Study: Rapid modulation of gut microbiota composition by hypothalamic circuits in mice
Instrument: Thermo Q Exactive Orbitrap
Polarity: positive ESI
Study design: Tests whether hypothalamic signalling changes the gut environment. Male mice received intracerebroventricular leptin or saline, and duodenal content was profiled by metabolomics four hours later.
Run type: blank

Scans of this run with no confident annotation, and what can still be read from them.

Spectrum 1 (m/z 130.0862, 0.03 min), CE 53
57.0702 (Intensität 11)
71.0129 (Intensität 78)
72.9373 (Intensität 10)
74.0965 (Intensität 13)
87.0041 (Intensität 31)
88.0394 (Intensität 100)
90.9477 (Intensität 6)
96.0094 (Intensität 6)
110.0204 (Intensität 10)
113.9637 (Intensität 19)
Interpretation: Ion formula probably C6H12NO2+. The call may need more than this one scan. Confidence 0.84. The spectrum may be mixed.
Fragment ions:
57.0702 C4H9+
71.0129 C3H3O2+
74.0965 C4H12N+
88.0394 C3H6NO2+

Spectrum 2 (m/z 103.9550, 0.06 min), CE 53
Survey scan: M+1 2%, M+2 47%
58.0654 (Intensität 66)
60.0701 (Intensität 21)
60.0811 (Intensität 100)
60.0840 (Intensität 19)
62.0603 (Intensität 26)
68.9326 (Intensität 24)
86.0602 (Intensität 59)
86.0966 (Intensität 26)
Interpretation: Unassigned.

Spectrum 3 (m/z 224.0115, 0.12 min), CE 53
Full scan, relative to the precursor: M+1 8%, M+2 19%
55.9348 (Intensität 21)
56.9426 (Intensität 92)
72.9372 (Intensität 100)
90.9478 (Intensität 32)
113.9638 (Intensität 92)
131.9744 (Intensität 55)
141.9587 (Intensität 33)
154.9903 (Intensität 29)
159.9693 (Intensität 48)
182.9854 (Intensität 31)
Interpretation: Likely inorganic or metal-containing ion. Confidence 0.80.

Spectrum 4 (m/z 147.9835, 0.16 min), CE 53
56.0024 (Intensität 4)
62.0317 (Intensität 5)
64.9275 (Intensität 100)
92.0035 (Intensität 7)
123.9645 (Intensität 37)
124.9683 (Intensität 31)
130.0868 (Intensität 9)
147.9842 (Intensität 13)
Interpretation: Likely inorganic or metal-containing ion. Confidence 0.80.

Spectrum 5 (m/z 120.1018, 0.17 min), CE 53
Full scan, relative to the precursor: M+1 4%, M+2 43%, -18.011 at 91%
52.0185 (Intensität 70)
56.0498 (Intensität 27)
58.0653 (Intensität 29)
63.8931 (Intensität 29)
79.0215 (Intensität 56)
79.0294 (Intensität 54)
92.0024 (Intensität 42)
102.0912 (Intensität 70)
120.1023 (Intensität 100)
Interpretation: C5H14NO2+; most likely C5H13NO2 as [M+H]+. No structure assigned.

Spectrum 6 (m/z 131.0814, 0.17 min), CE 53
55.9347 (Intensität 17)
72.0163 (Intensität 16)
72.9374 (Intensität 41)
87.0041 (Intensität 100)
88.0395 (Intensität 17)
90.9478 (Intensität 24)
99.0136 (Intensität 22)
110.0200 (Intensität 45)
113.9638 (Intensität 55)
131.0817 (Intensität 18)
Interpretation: Ion formula probably C5H11N2O2+. Another ion of the same compound would help confirm this. Much of the strong signal is not assigned to this ion. The spectrum may be mixed.

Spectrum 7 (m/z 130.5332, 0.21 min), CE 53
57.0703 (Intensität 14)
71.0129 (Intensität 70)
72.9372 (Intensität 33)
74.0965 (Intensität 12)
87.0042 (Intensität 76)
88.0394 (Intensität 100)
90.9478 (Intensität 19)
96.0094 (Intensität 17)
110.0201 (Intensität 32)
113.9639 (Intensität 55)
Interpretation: No annotation. The spectrum may be mixed.

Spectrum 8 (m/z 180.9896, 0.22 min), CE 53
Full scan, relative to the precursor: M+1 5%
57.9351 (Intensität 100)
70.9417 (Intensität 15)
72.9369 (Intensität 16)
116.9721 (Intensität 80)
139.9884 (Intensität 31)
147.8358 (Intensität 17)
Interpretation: Likely inorganic or metal-containing ion. Confidence 0.80.

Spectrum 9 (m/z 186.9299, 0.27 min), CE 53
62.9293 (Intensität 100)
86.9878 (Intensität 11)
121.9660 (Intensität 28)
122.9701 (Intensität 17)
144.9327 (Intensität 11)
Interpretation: Likely inorganic or metal-containing ion. Confidence 0.80.

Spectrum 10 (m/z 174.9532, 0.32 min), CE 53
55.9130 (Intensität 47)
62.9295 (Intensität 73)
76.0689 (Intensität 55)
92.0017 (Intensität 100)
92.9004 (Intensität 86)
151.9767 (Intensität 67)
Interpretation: Likely inorganic or metal-containing ion. Confidence 0.65.

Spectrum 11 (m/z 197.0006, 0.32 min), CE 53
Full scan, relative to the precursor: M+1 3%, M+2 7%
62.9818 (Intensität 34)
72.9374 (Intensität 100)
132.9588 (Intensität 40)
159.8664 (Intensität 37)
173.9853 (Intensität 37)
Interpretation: Likely inorganic or metal-containing ion. Confidence 0.65.

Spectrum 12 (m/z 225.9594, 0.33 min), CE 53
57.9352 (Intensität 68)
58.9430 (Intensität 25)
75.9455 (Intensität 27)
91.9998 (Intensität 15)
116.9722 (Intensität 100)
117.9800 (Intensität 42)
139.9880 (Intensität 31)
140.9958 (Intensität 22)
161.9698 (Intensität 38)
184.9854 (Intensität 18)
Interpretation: Likely inorganic or metal-containing ion. Confidence 0.80.

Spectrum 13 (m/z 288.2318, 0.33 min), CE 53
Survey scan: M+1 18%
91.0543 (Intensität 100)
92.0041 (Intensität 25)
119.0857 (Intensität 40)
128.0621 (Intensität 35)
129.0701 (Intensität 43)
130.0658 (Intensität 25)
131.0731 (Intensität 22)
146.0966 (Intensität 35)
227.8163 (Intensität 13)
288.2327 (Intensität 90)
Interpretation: Ion formula probably C19H30NO+. Confidence 0.75.
Fragment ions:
91.0543 C7H7+
119.0857 C9H11+
128.0621 C10H8+•
129.0701 C10H9+
130.0658 C9H8N+
131.0731 C9H9N+•
146.0966 C10H12N+
288.2327 C19H30NO+ (precursor)

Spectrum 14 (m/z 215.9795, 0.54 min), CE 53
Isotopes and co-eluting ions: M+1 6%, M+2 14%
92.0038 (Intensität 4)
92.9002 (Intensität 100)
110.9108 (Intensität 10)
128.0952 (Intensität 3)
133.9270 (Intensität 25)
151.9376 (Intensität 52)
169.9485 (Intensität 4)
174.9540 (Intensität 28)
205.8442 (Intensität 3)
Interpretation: Likely inorganic or metal-containing ion. Confidence 0.80.

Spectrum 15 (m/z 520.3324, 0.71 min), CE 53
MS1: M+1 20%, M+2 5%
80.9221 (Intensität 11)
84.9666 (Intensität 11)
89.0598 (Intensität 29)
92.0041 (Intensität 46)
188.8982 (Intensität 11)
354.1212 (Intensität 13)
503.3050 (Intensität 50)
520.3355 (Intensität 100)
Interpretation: Ion formula probably C22H50NO12+.

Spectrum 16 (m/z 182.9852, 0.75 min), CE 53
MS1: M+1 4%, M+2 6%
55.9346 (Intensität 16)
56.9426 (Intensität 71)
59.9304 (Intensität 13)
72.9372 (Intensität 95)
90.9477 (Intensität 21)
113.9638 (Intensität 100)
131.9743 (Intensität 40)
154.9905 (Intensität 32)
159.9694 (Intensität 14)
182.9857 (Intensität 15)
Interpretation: Likely inorganic or metal-containing ion. Confidence 0.80.

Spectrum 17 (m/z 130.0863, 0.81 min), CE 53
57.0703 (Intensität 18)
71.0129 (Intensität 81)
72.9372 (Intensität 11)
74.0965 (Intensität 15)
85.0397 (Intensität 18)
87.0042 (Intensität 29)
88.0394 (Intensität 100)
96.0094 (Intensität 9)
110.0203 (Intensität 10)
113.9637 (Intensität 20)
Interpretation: Ion formula probably C6H12NO2+. The call may need more than this one scan. Confidence 0.84. The spectrum may be mixed.
Fragment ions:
57.0703 C4H9+
71.0129 C3H3O2+
74.0965 C4H12N+
88.0394 C3H6NO2+

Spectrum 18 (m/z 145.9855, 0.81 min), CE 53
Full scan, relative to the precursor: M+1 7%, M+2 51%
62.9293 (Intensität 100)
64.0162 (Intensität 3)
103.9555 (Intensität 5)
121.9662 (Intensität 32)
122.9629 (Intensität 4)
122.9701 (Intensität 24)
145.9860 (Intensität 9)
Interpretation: Likely inorganic or metal-containing ion. Confidence 0.80.

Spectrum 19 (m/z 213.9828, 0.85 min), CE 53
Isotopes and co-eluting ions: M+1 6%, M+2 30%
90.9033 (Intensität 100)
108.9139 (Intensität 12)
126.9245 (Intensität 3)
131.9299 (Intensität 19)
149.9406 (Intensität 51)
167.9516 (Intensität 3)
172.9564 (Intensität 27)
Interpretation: Likely inorganic or metal-containing ion. Confidence 0.80.

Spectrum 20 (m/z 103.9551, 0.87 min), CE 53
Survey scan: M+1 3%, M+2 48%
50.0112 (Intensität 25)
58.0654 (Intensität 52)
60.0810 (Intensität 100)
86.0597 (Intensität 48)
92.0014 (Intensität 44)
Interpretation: Unknown.

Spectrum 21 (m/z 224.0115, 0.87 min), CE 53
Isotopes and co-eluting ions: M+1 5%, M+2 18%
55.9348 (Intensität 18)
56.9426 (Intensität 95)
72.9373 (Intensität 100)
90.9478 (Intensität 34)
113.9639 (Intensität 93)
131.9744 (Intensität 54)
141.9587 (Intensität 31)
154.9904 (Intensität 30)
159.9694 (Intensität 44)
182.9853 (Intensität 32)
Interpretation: Likely inorganic or metal-containing ion. Confidence 0.80.

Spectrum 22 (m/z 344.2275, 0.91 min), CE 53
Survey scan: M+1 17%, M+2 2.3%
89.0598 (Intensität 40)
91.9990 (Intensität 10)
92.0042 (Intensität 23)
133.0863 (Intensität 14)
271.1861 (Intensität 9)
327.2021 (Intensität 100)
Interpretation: Likely heptaethylene glycol, OCCOCCOCCOCCOCCOCCOCCO or a close isomer (C14H30O8, [M+NH4]+). Confidence 0.85.
Fragment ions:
89.0598 C4H9O2+
133.0863 C6H13O3+
327.2021 C14H31O8+
Chance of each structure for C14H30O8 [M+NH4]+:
heptaethylene glycol, OCCOCCOCCOCCOCCOCCOCCO (0.45)
something else (0.55)

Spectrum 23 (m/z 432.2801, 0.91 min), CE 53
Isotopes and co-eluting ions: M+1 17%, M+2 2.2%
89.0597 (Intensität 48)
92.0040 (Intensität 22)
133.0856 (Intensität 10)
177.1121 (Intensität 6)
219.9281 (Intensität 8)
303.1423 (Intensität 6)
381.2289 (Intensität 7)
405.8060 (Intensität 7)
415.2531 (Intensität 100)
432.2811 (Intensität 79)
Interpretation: Likely Nonaethylene glycol, OCCOCCOCCOCCOCCOCCOCCOCCOCCO or a close isomer (C18H38O10, [M+NH4]+). Confidence 0.83.
Fragment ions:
89.0597 C4H9O2+
133.0856 C6H13O3+
177.1121 C8H17O4+
415.2531 C18H39O10+
432.2811 C18H42NO10+ (precursor)
Chance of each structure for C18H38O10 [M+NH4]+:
Nonaethylene glycol, OCCOCCOCCOCCOCCOCCOCCOCCOCCO (0.32)
something else (0.68)

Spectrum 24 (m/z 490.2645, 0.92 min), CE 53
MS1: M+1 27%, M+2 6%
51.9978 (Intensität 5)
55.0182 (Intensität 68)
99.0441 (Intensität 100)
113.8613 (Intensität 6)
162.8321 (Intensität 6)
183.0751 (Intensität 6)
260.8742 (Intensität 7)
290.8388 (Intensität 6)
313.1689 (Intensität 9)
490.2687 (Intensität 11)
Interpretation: Not annotated.

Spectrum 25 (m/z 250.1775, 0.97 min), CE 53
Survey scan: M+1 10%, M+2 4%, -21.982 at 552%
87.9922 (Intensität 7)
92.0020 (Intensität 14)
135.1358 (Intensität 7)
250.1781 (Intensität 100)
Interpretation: Ion formula C13H25NNaO2+; adduct and structure open. Another ion of the same compound would help confirm this.

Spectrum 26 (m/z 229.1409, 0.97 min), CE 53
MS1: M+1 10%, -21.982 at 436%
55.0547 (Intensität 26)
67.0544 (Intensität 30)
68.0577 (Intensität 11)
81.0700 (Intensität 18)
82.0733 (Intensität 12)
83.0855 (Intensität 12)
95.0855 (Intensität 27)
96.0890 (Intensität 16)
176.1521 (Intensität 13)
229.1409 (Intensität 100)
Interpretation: Ion formula probably C10H22NaO4+. Confidence 0.51.
Fragment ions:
55.0547 C4H7+
67.0544 C5H7+
81.0700 C6H9+
83.0855 C6H11+
95.0855 C7H11+
229.1409 C10H22NaO4+ (precursor)

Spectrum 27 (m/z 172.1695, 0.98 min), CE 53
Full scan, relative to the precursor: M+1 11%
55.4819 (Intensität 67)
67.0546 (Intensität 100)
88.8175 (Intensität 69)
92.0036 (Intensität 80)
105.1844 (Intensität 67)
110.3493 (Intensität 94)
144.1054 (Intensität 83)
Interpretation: Ion formula C10H22NO+; adduct and structure open. Much of the strong signal is not assigned to this ion.

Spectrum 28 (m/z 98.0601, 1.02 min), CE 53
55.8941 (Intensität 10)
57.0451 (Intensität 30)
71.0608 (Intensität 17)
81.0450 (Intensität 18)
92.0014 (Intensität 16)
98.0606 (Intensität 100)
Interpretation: Ion formula probably C5H8NO+. May be an in-source fragment. The spectrum may be mixed.

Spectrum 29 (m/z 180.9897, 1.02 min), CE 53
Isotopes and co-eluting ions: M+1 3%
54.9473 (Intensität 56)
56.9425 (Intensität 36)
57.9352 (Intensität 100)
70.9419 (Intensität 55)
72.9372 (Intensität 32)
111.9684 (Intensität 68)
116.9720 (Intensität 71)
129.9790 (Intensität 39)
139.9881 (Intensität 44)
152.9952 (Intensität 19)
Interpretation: Likely inorganic or metal-containing ion. Confidence 0.80.

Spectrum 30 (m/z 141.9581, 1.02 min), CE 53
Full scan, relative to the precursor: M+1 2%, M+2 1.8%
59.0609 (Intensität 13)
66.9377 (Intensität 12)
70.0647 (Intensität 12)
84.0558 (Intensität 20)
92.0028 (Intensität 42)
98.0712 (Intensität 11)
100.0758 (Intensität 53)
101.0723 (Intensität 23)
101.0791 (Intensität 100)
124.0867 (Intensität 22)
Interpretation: No annotation.

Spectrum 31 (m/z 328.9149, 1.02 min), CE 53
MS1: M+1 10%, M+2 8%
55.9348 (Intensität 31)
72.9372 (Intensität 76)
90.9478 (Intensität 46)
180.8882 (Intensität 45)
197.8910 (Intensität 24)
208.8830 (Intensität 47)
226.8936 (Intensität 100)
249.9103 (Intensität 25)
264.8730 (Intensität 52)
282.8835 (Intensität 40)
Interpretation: Likely inorganic or metal-containing ion. Confidence 0.80.

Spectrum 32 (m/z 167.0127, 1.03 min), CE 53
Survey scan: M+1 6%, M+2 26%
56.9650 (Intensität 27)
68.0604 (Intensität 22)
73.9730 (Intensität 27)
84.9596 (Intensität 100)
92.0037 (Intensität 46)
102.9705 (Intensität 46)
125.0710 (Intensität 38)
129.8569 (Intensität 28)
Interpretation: Likely inorganic or metal-containing ion. Confidence 0.65.

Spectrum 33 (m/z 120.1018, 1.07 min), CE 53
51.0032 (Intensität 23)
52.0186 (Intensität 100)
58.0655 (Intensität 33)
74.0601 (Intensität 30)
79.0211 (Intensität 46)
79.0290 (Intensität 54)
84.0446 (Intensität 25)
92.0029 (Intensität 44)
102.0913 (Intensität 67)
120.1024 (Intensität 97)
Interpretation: C5H14NO2+; most likely C5H13NO2 as [M+H]+. No structure assigned. The spectrum may be mixed.

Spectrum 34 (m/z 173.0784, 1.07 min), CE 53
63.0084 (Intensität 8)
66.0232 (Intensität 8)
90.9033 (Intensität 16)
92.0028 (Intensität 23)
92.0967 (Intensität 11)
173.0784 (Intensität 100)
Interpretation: Ion formula C6H14NaO4+; adduct and structure open. Another ion of the same compound would help confirm this. The spectrum may be mixed.
